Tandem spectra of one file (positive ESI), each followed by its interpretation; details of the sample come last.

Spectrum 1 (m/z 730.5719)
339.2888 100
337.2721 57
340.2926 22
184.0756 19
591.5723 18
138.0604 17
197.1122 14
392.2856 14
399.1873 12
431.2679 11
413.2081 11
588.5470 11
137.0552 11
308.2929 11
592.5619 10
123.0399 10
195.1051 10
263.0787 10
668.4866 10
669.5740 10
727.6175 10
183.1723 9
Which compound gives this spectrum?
Ion formula probably C41H81NO7P+. Estimated probability 0.85. It comes off at 738 s.
Peak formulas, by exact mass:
  308.2929: C20H38NO+
  337.2721: C21H37O3+
  339.2888: C21H39O3+
  588.5470: C35H75NO3P+
  591.5723: C39H75O3+

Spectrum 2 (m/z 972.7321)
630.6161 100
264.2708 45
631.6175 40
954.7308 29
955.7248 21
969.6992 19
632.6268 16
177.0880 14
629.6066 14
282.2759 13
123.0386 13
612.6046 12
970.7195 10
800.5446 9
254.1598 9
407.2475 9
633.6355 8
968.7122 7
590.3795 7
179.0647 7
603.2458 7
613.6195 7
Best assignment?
Ion C54H102NO13+, likely [M+H]+ of C54H101NO13; structure open. It comes off at 742 s.

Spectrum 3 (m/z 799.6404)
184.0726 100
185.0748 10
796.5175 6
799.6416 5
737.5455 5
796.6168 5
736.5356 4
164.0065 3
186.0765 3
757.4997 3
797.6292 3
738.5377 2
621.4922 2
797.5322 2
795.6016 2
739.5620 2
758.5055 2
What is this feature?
A weak lead: PC O-38:3, C46H88NO7P, [M+H]+. The selected precursor is its M+1 isotope peak. Estimated probability 0.65. It comes off at 745 s.

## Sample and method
Source: Homo sapiens
Acquired on: maXis
This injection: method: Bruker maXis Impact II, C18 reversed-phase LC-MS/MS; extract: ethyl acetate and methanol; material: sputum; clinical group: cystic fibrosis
Project: Longitudinal CF Sputum Samples
Keywords: Cystic Fibrosis
Accession: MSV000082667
